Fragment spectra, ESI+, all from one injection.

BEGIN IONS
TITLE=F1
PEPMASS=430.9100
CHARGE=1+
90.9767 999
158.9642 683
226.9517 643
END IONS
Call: Likely inorganic or metal-containing ion. Eluted at 7.0 min.

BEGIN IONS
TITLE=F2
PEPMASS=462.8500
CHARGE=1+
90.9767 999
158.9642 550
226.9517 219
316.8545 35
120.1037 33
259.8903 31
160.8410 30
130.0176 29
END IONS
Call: Likely salt cluster ion: C4H8O10Cl2Na6K+. Eluted at 7.0 min.

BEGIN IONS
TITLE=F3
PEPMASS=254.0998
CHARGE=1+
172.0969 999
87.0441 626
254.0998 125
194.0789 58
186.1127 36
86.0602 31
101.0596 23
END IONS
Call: [M+Na]+ of C10H17NO5; best candidate, uncertain: 2-[acetyl(2-acetyloxyethyl)amino]ethyl acetate, CC(=O)OCCN(CCOC(C)=O)C(C)=O. Likely class: Carboxylic acids and derivatives. Eluted at 7.1 min.
Chance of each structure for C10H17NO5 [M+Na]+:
65% 2-[acetyl(2-acetyloxyethyl)amino]ethyl acetate, CC(=O)OCCN(CCOC(C)=O)C(C)=O
35% something else
Assigned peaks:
87.0441 C4H7O2+
172.0969 C8H14NO3+ (loss of C2H3NaO2)
194.0789 C8H13NNaO3+ (loss of C2H4O2)
254.0998 precursor

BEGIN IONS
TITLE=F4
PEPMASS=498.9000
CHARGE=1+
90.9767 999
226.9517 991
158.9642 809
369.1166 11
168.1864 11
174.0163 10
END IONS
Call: Likely salt cluster ion: C7H3O10F6Na6+. Eluted at 7.1 min.

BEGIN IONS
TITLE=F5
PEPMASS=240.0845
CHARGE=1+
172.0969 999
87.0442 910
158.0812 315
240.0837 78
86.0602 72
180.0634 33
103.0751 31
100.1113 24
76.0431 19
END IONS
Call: C9H15NNaO5+; most likely C9H15NO5 as [M+Na]+. No structure assigned. Likely class: Carboxylic acids and derivatives. This ion alone may not settle the call. Eluted at 7.1 min.
Assigned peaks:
86.0602 C4H8NO+
87.0442 C4H7O2+
158.0812 C7H12NO3+ (loss of C2H3NaO2)
172.0969 C8H14NO3+ (loss of CHNaO2)
240.0837 precursor

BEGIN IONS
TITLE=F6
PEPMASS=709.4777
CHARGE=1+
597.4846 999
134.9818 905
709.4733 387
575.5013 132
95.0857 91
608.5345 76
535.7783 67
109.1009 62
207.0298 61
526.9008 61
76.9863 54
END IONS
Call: Tentatively CCCCCC=CCC=CCCCCCCCC(=O)OC(COC(=O)CCCCCCCCCCCCCCC)COP(=O)(O)OC or a related isomer (C38H71O8P, [M+Na]+). A better scan would help confirm this. Eluted at 7.1 min.
Chance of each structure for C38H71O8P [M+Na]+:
53% CCCCCC=CCC=CCCCCCCCC(=O)OC(COC(=O)CCCCCCCCCCCCCCC)COP(=O)(O)OC
4% CCCCC=CCCCCCCCC(=O)OCC(COP(=O)(O)OC)OC(=O)CCCCCCCCCC=CCCCCCCCC
4% CCCC=CCCCCCCCC(=O)OCC(COP(=O)(O)OC)OC(=O)CCCCCCCCCC=CCCCCCCCCC
39% something else
Assigned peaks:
76.9863 CHO4+
95.0857 C7H11+
109.1009 C8H13+
134.9818 CH5NaO4P+
207.0298 C10H7O5+
709.4733 precursor

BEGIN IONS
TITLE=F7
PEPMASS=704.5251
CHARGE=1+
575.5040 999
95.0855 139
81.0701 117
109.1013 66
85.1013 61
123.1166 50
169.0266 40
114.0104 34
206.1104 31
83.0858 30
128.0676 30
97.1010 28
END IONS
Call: Tentatively CCCCCC=CCC=CCCCCCCCC(=O)OC(COC(=O)CCCCCCCCCCCCCCC)COP(=O)(O)OC or a related isomer (C38H71O8P, [M+NH4]+). Likely class: Glycerophospholipids. Eluted at 7.1 min.
Chance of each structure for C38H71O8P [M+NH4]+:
54% CCCCCC=CCC=CCCCCCCCC(=O)OC(COC(=O)CCCCCCCCCCCCCCC)COP(=O)(O)OC
4% CCCCCC=CCC=CCCCCCCCC(=O)OCC(COP(=O)(O)OC)OC(=O)CCCCCCCCCCCCCCC (in silico)
3% CCCCCC=CCCCCCCCC(=O)OCC(COP(=O)(O)OC)OC(=O)CCCCCCCC=CCCCCCCCCC
39% something else
Assigned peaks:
81.0701 C6H9+
85.1013 C6H13+
95.0855 C7H11+
109.1013 C8H13+
123.1166 C9H15+
169.0266 C4H10O5P+
575.5040 C37H67O4+

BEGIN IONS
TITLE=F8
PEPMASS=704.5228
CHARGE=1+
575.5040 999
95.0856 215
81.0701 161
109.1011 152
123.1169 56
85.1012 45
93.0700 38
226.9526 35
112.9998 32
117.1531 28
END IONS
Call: Tentatively CCCCCC=CCC=CCCCCCCCC(=O)OC(COC(=O)CCCCCCCCCCCCCCC)COP(=O)(O)OC or a related isomer (C38H71O8P, [M+NH4]+). Eluted at 7.1 min.
Chance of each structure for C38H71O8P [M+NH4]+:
54% CCCCCC=CCC=CCCCCCCCC(=O)OC(COC(=O)CCCCCCCCCCCCCCC)COP(=O)(O)OC
4% CCCCCC=CCC=CCCCCCCCC(=O)OCC(COP(=O)(O)OC)OC(=O)CCCCCCCCCCCCCCC (in silico)
3% CCCCCC=CCCCCCCCC(=O)OCC(COP(=O)(O)OC)OC(=O)CCCCCCCC=CCCCCCCCCC
39% something else
Assigned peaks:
81.0701 C6H9+
85.1012 C6H13+
95.0856 C7H11+
109.1011 C8H13+
123.1169 C9H15+
575.5040 C37H67O4+

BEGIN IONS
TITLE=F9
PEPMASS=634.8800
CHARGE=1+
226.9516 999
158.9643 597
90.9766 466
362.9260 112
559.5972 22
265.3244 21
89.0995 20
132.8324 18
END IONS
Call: Likely inorganic or metal-containing ion. Eluted at 7.1 min.

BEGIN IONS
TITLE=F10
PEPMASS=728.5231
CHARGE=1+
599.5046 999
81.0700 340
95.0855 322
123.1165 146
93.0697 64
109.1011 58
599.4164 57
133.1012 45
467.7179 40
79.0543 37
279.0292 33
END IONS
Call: Likely CCCCCC=CCC=CCCCCCCCC(=O)OCC(COP(=O)(O)OC)OC(=O)CCCCCCCC=CCC=CCCCCC or a close isomer (C40H71O8P, [M+NH4]+). Eluted at 7.1 min.
Chance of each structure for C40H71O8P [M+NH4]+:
71% CCCCCC=CCC=CCCCCCCCC(=O)OCC(COP(=O)(O)OC)OC(=O)CCCCCCCC=CCC=CCCCCC
3% CCC=CCC=CCC=CCCCCCCCCCC(=O)OC(COC(=O)CCCCCCCC=CCCCCCC)COP(=O)(O)OC
26% something else
Assigned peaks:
81.0700 C6H9+
93.0697 C7H9+
95.0855 C7H11+
109.1011 C8H13+
123.1165 C9H15+
133.1012 C10H13+
599.5046 C39H67O4+

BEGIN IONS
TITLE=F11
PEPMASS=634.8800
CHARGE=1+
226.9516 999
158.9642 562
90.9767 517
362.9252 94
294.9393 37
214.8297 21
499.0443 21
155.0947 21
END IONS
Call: Likely inorganic or metal-containing ion. Eluted at 7.1 min.

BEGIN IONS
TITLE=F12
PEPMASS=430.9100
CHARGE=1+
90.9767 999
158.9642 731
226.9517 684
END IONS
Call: Likely inorganic or metal-containing ion. Eluted at 7.1 min.

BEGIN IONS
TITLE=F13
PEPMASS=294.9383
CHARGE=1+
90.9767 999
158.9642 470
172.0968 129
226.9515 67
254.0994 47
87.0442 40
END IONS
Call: Likely inorganic or metal-containing ion. Eluted at 7.1 min.

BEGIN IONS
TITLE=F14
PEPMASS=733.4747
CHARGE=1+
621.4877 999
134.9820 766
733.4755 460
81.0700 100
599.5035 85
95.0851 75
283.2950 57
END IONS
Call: Best ion formula, uncertain: C40H71NaO8P+. A better scan would help confirm this. Eluted at 7.2 min.

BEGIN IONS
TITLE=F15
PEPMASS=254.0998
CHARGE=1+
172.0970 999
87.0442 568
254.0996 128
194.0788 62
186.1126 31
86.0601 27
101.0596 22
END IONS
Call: [M+Na]+ of C10H17NO5; best candidate, uncertain: 2-[acetyl(2-acetyloxyethyl)amino]ethyl acetate, CC(=O)OCCN(CCOC(C)=O)C(C)=O. Eluted at 7.2 min.
Chance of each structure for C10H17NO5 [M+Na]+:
65% 2-[acetyl(2-acetyloxyethyl)amino]ethyl acetate, CC(=O)OCCN(CCOC(C)=O)C(C)=O
35% something else
Assigned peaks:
87.0442 C4H7O2+
172.0970 C8H14NO3+ (loss of C2H3NaO2)
194.0788 C8H13NNaO3+ (loss of C2H4O2)
254.0996 precursor

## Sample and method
Instrument: Q-Exactive
Study design: Time-course metabolomics of sprouting corn seeds, roots and sprouts, comparing uninoculated controls with seeds treated with Bacillus subtilis (SRF) and a wild-type Bacillus strain (WT). The design samples four time points across plant tissues.
Sample: run type: blank
Project: Corn Time Laps II
Repository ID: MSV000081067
